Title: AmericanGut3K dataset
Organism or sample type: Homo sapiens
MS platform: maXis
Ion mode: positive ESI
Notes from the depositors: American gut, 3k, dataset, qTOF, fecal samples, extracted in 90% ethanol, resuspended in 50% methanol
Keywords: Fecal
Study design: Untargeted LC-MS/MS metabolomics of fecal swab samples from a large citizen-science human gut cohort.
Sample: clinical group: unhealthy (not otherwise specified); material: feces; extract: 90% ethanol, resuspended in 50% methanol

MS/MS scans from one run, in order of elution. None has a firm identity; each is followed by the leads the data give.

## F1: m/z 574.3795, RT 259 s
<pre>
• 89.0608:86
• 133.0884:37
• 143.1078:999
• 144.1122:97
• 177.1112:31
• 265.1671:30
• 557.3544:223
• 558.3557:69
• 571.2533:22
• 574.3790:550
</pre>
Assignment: Ion formula C26H56NO12+; adduct and structure open. This scan alone may not settle the call.

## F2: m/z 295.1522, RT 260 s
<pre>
• 95.0852:59 (C7H11+)
• 101.0257:17
• 109.1019:16 (C8H13+)
• 119.0869:18
• 134.1115:23
• 135.1173:30 (C10H15+)
• 153.1277:84 (C10H17O+)
• 154.1314:46
• 155.9149:18
• 160.0404:23
• 171.0804:19 (C12H11O+)
• 175.1105:29 (C12H15O+)
• 197.0030:26
• 213.1520:21
• 223.1499:17
• 235.1326:191 (C14H19O3+ (H5NaO2 lost))
• 236.1143:18
• 236.1314:27
• 237.1526:17
• 261.1460:37
• 271.1839:18
• 295.1524:999 (C14H24NaO5+ precursor)
</pre>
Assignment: Ion formula probably C14H24NaO5+. This scan alone may not settle the call.

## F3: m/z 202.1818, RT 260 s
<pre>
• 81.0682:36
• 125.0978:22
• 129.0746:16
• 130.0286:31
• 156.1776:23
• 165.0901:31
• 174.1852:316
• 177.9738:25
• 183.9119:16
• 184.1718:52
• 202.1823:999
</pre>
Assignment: Neutral losses: H2O to 184.1718. Fragments with one fitting formula: 174.1852 C10H24NO+.

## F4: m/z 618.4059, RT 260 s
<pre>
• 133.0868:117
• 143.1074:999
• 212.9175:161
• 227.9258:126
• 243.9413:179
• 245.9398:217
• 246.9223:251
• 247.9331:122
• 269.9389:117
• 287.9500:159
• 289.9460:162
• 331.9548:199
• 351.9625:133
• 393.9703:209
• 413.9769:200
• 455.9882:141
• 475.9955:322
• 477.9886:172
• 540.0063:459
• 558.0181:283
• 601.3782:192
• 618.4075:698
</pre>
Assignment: Ion formula C28H60NO13+; adduct and structure open. This scan alone may not settle the call. Much of the strong signal is not assigned to this ion.

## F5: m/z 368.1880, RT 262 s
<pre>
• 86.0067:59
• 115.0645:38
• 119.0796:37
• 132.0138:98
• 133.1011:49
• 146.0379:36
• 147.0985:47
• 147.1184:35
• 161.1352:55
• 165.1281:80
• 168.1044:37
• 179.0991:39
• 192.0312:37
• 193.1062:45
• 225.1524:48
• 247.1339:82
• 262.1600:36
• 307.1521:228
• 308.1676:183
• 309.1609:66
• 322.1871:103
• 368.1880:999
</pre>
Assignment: Ion formula C19H30NO4S+; adduct and structure open. This scan alone may not settle the call.

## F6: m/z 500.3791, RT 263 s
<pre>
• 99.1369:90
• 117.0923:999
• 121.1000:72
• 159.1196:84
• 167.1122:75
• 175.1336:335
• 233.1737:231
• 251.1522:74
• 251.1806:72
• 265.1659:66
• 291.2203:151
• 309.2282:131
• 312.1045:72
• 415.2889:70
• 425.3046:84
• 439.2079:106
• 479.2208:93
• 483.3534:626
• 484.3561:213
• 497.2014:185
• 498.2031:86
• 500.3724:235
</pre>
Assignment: Ion formula probably C24H54NO9+.

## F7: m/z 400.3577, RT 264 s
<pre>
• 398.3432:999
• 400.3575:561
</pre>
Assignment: Ion formula probably C27H46NO+. This scan alone may not settle the call.

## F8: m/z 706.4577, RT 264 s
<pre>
• 89.0615:195
• 117.0894:54
• 133.0885:156
• 143.1072:999 (C8H15O2+)
• 144.1114:162
• 173.1102:56
• 252.1356:79
• 367.1636:61
• 371.1613:64
• 410.1837:68
• 417.1813:64
• 428.2026:58
• 438.1115:61
• 543.7498:62
• 628.1006:56
• 671.3489:56
• 690.4290:117 (C31H64NO15+ (CH4 lost))
• 703.4010:54
• 704.2301:87
• 704.3701:100
• 704.4429:72
• 706.4593:764 (C32H68NO15+ precursor)
</pre>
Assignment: Ion formula probably C32H68NO15+. This scan alone may not settle the call.

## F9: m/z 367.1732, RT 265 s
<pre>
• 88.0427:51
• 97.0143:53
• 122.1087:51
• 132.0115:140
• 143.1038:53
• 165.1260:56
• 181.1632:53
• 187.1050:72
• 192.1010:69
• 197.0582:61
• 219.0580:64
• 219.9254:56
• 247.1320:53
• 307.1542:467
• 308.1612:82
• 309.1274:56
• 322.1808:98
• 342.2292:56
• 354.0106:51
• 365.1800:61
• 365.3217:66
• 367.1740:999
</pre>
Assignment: Ion formula probably C17H28NaO7+.

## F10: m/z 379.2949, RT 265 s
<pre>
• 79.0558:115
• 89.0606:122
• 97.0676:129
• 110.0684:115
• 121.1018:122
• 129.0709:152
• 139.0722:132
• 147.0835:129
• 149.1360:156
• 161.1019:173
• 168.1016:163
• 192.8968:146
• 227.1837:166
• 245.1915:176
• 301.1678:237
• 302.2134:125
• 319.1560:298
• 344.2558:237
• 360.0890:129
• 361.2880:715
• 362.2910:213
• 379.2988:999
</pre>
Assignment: Neutral losses: H2O + NH3 to 344.2558. Fragments with one fitting formula: 121.1018 C9H13+.

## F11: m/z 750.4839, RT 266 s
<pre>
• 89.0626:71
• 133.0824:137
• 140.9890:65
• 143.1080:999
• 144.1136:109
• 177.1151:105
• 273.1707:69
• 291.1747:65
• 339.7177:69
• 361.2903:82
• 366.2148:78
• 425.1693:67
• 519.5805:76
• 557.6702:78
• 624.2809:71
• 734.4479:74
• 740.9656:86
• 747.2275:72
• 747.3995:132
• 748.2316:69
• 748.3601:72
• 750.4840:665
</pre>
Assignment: Ion formula probably C34H72NO16+. This scan alone may not settle the call.

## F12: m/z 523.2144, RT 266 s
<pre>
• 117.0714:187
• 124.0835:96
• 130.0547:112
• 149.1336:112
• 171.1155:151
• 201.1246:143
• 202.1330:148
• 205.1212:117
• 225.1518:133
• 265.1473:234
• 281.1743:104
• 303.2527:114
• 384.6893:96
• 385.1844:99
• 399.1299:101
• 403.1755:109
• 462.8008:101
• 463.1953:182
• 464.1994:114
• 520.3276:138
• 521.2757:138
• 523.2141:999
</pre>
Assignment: Ion formula probably C24H36NaO11+.

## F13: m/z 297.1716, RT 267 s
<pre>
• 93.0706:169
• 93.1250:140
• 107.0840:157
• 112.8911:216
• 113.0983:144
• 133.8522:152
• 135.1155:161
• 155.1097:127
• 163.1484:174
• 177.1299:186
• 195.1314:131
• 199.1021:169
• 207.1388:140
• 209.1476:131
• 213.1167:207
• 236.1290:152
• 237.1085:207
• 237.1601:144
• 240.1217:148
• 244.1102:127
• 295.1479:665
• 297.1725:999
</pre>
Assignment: Fragments with one fitting formula: 163.1484 C12H19+, 93.0706 C7H9+.

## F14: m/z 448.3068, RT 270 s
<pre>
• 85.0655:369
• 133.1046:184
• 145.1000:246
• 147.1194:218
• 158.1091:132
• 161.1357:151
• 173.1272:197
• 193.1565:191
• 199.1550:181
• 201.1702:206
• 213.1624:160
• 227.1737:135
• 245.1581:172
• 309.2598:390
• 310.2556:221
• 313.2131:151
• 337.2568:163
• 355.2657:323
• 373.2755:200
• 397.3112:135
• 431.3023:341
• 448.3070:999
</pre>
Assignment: Ion formula probably C26H42NO5+. This scan alone may not settle the call.

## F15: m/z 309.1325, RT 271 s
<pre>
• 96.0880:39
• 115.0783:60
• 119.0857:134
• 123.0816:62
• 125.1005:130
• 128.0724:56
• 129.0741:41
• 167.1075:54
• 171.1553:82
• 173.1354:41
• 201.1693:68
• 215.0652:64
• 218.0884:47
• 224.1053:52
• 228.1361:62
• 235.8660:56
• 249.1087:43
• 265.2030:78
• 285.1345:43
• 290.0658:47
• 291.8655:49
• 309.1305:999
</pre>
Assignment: Ion formula probably C14H22NaO6+. This scan alone may not settle the call.

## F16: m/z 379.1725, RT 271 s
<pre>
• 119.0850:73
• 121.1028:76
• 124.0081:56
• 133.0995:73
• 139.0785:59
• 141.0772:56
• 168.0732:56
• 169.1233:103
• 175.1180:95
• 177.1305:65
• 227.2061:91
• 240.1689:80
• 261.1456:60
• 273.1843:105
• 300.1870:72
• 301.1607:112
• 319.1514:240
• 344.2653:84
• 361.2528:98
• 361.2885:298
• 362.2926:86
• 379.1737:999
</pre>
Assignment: Ion formula probably C18H28NaO7+.

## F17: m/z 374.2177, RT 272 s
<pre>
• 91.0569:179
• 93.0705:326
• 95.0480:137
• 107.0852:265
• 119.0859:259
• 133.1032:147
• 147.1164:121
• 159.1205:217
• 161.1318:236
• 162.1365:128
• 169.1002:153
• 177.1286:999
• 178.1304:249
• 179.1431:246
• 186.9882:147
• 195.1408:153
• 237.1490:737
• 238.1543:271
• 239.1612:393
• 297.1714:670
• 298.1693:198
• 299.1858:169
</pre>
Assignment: Ion formula probably C18H32NO7+. This scan alone may not settle the call.

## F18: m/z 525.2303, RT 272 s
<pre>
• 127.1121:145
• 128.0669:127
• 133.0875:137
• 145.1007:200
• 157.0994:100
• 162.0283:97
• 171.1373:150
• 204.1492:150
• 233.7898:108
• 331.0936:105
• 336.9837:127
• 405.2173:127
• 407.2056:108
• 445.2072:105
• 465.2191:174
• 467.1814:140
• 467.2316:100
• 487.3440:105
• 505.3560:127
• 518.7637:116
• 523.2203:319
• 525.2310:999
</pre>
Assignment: Ion formula probably C24H38NaO11+. This scan alone may not settle the call.

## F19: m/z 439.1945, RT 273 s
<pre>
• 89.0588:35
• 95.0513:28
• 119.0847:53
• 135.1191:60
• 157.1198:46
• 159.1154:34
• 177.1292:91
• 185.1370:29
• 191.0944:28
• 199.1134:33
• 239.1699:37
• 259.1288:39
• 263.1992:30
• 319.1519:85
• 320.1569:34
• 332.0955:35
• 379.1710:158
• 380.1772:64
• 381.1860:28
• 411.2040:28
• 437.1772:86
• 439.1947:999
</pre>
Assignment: Ion formula probably C20H32NaO9+.

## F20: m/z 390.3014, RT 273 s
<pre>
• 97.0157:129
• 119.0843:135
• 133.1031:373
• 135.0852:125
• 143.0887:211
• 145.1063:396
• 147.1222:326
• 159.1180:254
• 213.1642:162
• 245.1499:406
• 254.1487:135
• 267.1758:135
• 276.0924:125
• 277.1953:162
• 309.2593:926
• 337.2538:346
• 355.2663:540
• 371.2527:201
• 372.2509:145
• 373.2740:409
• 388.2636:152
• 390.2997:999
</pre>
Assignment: Ion formula probably C24H40NO3+.

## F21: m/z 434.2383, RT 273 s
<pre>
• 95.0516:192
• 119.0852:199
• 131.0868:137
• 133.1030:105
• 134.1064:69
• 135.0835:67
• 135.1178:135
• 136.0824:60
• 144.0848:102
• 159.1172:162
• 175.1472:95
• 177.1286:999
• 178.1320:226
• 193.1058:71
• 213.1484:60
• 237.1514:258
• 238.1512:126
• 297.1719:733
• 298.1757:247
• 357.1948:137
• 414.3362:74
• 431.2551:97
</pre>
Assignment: Ion formula probably C20H36NO9+. This scan alone may not settle the call.

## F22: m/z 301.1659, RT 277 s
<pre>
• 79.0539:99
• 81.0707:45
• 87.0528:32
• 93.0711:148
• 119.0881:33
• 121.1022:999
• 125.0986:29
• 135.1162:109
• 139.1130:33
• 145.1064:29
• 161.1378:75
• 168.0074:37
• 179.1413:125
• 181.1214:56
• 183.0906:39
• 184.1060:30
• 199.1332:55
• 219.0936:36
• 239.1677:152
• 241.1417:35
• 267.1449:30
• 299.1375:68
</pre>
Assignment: Ion formula C15H25O6+; adduct and structure open. This scan alone may not settle the call.
